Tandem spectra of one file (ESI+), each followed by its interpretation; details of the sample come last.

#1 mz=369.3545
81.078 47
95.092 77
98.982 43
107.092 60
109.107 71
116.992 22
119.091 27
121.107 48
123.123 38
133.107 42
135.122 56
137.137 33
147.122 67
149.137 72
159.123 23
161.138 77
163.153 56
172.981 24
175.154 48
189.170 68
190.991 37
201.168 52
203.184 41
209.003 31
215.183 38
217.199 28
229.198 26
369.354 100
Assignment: Tentative composition C27H45+. Much of the strong signal is not assigned to this ion. RT = 6.8 min

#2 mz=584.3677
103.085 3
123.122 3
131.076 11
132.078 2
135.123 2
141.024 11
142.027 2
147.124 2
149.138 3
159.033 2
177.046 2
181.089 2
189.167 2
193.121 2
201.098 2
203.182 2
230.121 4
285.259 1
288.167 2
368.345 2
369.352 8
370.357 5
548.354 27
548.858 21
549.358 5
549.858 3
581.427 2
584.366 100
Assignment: By mass alone: 147.124 C5H15N4O+. RT = 7.0 min

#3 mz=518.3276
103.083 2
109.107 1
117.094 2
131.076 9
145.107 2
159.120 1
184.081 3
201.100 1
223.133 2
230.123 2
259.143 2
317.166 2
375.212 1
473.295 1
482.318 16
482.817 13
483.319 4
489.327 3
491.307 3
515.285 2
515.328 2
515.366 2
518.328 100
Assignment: Tentative composition C26H49NO7P+. This scan alone may not settle the call. RT = 7.0 min

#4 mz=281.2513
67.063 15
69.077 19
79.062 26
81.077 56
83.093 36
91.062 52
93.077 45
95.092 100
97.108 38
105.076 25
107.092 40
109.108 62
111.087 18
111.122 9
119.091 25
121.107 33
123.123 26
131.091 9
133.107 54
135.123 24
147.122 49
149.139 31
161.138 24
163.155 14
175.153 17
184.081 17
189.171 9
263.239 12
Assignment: Ion formula C18H33O2+; adduct and structure open. Much of the strong signal is not assigned to this ion. RT = 6.8 min

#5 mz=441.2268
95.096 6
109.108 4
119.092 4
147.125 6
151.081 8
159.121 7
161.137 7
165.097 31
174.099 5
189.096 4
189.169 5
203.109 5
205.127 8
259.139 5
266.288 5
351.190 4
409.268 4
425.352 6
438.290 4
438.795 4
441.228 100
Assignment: Tentative composition C24H34NaO6+. RT = 7.0 min

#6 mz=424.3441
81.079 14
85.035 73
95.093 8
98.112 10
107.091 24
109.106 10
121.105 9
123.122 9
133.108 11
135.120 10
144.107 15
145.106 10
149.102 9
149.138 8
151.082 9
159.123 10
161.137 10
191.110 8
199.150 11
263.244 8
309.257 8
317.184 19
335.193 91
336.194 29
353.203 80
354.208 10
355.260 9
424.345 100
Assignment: Tentative composition C25H46NO4+. Much of the strong signal is not assigned to this ion. RT = 6.7 min

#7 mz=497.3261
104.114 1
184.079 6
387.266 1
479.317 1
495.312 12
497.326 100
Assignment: Tentative composition C29H46NaO5+. This scan alone may not settle the call. RT = 6.9 min

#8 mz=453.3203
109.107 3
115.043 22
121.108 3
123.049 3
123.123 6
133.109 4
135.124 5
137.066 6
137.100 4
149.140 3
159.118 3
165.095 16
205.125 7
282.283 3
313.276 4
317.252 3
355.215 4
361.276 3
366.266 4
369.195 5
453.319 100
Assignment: Ion formula C24H46NaO6+; adduct and structure open. This scan alone may not settle the call. RT = 6.9 min

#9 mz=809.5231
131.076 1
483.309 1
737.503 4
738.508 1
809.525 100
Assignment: Tentative composition C39H78NaO15+. This ion alone may not settle the call. RT = 6.6 min

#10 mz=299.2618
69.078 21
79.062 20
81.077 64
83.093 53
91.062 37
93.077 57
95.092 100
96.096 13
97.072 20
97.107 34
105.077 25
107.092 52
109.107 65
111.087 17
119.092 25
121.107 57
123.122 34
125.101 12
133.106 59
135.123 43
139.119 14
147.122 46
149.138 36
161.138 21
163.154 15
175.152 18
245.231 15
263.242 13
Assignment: Ion formula C18H35O3+; adduct and structure open. This ion alone may not settle the call. Much of the strong signal is not assigned to this ion. RT = 6.7 min

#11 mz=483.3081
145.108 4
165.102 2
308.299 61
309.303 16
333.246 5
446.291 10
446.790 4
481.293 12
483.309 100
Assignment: Tentative composition C28H44NaO5+. This ion alone may not settle the call. RT = 6.6 min

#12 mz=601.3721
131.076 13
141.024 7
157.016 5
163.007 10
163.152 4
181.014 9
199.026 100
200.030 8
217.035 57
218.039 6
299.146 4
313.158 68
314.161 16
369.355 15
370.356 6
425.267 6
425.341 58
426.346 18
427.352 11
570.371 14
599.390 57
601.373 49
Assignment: Tentative composition C33H54NaO8+. This ion alone may not settle the call. RT = 7.0 min.
Peaks:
601.373 = C33H54NaO8+ (precursor)
425.341 = C27H46NaO2+
425.267 = C25H38NaO4+
369.355 = C27H45+
217.035 = C8H9O7+
199.026 = C8H7O6+
181.014 = C8H5O5+

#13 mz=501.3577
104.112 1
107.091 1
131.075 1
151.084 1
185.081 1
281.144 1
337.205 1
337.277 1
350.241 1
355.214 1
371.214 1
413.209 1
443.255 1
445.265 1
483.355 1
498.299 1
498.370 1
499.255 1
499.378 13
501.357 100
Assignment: Tentative composition C29H50NaO5+. This ion alone may not settle the call. RT = 6.8 min

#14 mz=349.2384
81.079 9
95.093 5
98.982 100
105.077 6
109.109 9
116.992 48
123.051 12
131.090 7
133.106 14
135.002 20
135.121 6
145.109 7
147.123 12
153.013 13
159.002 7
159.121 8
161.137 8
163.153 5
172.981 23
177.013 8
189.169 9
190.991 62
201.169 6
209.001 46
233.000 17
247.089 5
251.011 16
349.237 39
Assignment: Tentative composition C21H33O4+. This scan alone may not settle the call. Much of the strong signal is not assigned to this ion. RT = 6.9 min

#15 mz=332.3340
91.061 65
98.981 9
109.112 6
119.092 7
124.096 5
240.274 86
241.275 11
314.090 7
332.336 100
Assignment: Ion formula C23H42N+; adduct and structure open. This scan alone may not settle the call. Much of the strong signal is not assigned to this ion. RT = 7.1 min

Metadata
Sample origin: Mus musculus
MS platform: impact
Material: feces
Infection phase: post
Latitude and longitude as deposited: 32.84 N, 117.26 W
Time: day 3 post-infection
Extract: 50% methanol
Health: Chagas disease (infected)
Method: LC-MS C18 positive ESI, maXis Impact
Treatment: Trypanosoma cruzi infection (CL+Luc)
Keywords: Chagas, fecal, Trypanosoma cruzi
MassIVE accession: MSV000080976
